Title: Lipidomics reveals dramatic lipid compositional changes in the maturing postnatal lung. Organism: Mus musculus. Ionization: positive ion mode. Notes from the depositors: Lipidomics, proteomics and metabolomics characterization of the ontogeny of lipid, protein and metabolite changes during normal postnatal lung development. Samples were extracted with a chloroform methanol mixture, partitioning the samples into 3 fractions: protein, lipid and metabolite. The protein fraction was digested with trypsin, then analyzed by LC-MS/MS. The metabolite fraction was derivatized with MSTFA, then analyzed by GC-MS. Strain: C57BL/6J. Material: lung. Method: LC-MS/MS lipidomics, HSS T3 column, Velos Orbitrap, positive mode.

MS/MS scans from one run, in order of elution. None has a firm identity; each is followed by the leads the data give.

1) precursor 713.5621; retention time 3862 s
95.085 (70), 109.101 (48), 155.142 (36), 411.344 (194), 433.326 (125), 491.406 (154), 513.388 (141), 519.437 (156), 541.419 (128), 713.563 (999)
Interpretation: Best ion formula, uncertain: C43H78NaO6+.
Peak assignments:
- 713.563 = C43H78NaO6+ precursor
- 541.419 = C33H58NaO4+
- 513.388 = C31H54NaO4+
- 433.326 = C25H46NaO4+
- 411.344 = C25H47O4+
- 155.142 = C10H19O+
- 109.101 = C8H13+
- 95.085 = C7H11+

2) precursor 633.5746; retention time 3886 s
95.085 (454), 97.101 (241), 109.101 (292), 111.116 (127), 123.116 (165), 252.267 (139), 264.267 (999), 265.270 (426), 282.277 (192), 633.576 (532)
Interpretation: By mass alone: 123.116 C9H15+, 111.116 C8H15+, 109.101 C8H13+, 97.101 C7H13+, 95.085 C7H11+.

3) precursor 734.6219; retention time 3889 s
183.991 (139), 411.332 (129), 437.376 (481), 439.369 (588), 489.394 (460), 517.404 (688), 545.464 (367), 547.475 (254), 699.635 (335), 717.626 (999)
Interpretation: Best ion formula, uncertain: C45H84NO6+.

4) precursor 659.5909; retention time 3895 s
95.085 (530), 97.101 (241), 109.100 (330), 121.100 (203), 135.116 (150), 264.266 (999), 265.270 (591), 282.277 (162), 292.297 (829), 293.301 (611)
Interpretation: By mass alone: 135.116 C10H15+, 121.100 C9H13+, 109.100 C8H13+, 97.101 C7H13+, 95.085 C7H11+.

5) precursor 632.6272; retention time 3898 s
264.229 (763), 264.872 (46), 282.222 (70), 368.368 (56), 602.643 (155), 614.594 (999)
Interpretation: Likely the lipid Cer 42:1;O2 (C42H83NO3, [M+H-H2O]+). A better scan would help confirm this. Estimated probability 0.77.
Peak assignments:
- 614.594 = C42H78O2+•
- 264.229 = C17H30NO+

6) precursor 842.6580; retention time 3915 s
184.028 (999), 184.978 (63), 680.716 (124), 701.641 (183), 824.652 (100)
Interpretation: Precursor loses H2O to 824.652, C2H8NO4P to 701.641.

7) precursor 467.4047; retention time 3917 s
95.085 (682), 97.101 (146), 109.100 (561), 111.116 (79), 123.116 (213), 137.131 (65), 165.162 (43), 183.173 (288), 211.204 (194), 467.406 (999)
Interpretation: Best ion formula, uncertain: C29H55O4+. Likely class: Glycerolipids. Estimated probability 0.66.
Peak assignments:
- 467.406 = C29H55O4+ precursor
- 211.204 = C14H27O+
- 183.173 = C12H23O+
- 165.162 = C12H21+
- 137.131 = C10H17+
- 123.116 = C9H15+
- 111.116 = C8H15+
- 109.100 = C8H13+
- 97.101 = C7H13+
- 95.085 = C7H11+

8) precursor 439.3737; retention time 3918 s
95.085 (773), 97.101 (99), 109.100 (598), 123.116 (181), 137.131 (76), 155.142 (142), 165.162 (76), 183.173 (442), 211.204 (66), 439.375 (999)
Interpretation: Best ion formula, uncertain: C27H51O4+. Estimated probability 0.80.
Peak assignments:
- 439.375 = C27H51O4+ precursor
- 211.204 = C14H27O+
- 183.173 = C12H23O+
- 165.162 = C12H21+
- 155.142 = C10H19O+
- 137.131 = C10H17+
- 123.116 = C9H15+
- 109.100 = C8H13+
- 97.101 = C7H13+
- 95.085 = C7H11+
